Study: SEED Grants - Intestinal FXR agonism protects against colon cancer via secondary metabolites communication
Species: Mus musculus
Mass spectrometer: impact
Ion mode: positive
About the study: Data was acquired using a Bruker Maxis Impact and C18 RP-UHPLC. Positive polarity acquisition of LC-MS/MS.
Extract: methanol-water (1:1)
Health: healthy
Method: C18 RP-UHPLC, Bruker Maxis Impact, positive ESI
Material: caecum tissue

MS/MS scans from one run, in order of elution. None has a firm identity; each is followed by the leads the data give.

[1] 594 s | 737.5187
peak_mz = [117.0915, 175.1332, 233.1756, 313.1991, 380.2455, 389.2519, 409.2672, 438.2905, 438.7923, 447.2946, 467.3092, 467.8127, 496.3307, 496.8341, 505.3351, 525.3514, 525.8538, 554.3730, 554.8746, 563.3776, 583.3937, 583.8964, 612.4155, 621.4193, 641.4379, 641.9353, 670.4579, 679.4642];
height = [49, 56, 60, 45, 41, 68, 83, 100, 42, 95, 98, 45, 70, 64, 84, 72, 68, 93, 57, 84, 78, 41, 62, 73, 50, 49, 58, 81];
Fragments with one fitting formula: 117.0915 C6H13O2+.

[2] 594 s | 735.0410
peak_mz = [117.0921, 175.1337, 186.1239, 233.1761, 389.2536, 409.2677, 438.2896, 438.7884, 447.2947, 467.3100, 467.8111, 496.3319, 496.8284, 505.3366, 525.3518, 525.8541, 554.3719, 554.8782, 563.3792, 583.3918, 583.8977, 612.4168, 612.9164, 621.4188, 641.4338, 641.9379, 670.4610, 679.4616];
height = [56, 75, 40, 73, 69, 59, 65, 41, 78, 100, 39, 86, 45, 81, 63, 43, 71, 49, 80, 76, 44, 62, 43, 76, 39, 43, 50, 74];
Unassigned.

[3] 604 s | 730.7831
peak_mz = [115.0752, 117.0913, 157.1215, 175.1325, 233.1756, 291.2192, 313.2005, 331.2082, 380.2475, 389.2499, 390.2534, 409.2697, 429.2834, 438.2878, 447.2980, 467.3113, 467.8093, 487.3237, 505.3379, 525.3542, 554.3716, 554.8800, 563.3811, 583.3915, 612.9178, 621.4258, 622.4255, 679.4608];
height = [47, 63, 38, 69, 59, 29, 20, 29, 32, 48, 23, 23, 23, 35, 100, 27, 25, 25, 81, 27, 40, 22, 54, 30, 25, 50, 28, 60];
Fragments with one fitting formula: 117.0913 C6H13O2+, 115.0752 C6H11O2+.

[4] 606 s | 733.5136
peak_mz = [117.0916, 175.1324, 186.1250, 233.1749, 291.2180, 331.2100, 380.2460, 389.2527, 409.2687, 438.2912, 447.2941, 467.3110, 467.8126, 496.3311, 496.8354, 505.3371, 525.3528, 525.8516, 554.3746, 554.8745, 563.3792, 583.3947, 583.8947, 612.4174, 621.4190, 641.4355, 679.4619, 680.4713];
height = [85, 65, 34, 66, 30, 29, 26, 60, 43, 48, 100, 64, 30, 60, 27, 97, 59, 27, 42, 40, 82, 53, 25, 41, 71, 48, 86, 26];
No confident match or formula.

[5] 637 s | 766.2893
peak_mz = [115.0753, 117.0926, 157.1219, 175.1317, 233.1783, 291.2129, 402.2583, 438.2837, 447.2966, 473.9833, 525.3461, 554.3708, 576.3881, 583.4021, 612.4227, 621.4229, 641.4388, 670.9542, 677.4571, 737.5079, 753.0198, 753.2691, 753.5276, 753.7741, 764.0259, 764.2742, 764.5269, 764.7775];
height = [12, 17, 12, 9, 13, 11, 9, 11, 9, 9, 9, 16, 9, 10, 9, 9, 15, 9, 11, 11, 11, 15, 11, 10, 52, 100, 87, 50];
Fragments with one fitting formula: 157.1219 C9H17O2+, 115.0753 C6H11O2+.

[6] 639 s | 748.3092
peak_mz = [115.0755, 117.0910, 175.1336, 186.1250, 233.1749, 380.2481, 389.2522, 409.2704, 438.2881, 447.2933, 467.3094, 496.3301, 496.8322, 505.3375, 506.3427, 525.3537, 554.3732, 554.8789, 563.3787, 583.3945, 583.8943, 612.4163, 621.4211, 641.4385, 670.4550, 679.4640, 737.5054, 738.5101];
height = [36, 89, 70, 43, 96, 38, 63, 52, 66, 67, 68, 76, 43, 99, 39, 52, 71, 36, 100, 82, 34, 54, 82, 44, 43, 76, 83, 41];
Fragments with one fitting formula: 117.0910 C6H13O2+, 115.0755 C6H11O2+.

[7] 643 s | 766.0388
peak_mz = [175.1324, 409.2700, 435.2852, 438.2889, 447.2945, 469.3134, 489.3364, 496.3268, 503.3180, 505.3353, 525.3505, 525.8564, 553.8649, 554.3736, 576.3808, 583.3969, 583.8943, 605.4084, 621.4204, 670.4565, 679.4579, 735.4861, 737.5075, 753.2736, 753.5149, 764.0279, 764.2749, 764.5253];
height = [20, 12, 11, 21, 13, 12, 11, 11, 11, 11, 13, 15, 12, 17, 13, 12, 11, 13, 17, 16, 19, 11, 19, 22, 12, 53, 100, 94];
Unknown.

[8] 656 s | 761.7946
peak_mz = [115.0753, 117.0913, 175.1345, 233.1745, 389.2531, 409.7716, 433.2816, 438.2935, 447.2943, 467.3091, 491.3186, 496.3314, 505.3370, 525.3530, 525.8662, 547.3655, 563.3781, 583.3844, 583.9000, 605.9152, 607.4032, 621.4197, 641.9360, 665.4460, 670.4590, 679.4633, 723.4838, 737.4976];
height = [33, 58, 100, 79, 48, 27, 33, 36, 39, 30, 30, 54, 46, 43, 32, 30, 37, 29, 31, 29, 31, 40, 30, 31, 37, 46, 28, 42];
Fragments with one fitting formula: 117.0913 C6H13O2+, 115.0753 C6H11O2+.
